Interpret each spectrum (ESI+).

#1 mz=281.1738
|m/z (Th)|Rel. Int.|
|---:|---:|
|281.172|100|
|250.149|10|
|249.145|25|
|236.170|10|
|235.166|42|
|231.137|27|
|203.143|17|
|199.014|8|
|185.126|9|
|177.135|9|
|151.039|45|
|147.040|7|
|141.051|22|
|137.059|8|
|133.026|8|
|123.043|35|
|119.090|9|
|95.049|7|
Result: Tentative composition C16H25O4+. Retention time: 236 s.

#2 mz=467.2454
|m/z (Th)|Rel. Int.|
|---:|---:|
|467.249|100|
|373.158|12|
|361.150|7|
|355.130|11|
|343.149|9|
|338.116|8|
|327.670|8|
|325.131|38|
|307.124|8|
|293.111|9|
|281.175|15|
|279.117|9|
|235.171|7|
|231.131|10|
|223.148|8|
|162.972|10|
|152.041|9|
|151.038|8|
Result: No confident formula. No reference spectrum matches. Retention time: 237 s.

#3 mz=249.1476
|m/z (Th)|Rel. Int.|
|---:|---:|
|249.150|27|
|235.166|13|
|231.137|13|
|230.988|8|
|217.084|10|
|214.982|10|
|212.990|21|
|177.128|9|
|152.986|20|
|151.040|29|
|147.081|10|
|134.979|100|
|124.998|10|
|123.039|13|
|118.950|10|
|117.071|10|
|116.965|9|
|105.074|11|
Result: Tentative composition C15H21O3+. Some main peaks are unassigned, so the spectrum may be mixed. Retention time: 238 s.

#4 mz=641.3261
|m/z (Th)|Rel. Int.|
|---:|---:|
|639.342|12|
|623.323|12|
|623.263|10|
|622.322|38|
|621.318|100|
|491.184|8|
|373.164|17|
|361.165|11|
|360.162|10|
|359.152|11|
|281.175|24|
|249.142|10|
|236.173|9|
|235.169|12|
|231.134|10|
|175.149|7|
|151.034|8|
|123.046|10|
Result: Losses from the precursor: HF to 621.318. No confident formula. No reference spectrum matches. Retention time: 240 s.

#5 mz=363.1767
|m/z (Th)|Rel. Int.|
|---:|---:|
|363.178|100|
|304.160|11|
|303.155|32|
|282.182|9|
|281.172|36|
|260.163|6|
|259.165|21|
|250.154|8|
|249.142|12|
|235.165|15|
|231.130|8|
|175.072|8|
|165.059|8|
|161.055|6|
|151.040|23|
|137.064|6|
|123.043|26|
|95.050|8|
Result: Tentative composition C20H27O6+. The call may need more than this one scan. Retention time: 308 s.

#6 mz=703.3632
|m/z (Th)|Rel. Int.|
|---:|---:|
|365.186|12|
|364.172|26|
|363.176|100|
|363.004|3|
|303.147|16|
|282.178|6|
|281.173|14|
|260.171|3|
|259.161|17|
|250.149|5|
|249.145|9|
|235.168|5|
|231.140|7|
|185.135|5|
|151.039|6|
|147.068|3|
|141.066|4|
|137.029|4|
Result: Tentative composition C36H56NaO12+. Confidence 0.84. Retention time: 308 s.
Peaks:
m/z 249.145 C13H22NaO3+
m/z 231.140 C15H19O2+
m/z 151.039 C8H7O3+

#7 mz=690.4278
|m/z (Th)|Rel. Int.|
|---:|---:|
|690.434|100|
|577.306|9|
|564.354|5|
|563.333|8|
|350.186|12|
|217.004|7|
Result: [M+Na]+ of C35H61N3O9; a weak lead is Enniatin A1, CCC(C)C1C(=O)OC(C(C)C)C(=O)N(C)C(C(C)CC)C(=O)OC(C(C)C)C(=O)N(C)C(C(C)C)C(=O)OC(C(C)C)C(=O)N1C or something close to it. Likely class: Peptidomimetics. Confidence 0.64. Retention time: 461 s.
Candidates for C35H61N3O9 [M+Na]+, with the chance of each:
Enniatin A1, CCC(C)C1C(=O)OC(C(C)C)C(=O)N(C)C(C(C)CC)C(=O)OC(C(C)C)C(=O)N(C)C(C(C)C)C(=O)OC(C(C)C)C(=O)N1C 0.37
not listed 0.63
Peaks:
m/z 690.434 C35H61N3NaO9+ precursor
m/z 577.306 C28H46N2NaO9+
m/z 217.004 C4H6N2NaO7+

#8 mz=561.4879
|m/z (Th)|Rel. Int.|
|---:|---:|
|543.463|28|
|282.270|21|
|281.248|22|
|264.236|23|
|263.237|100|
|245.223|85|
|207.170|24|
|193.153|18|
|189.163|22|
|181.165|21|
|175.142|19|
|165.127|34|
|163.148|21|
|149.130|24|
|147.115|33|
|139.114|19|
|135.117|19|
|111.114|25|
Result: Ion formula C36H65O4+; adduct and structure open. Some main peaks are unassigned, so the spectrum may be mixed. Retention time: 482 s.

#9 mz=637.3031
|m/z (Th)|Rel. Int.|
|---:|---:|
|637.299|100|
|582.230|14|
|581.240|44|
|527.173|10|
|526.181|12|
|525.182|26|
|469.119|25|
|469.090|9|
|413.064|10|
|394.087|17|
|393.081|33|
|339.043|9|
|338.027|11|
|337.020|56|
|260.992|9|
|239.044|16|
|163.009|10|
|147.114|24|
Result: Tentative composition C33H51O8P2+. Retention time: 487 s.

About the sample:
Species named by the depositors: Fungi
Instrument: maXis
Study design: A collection of fungal isolates from varied environments profiled by LC-MS on a maXis instrument for the GNPS platform.
Sample: method: maXis
Dataset: Fungi Collection
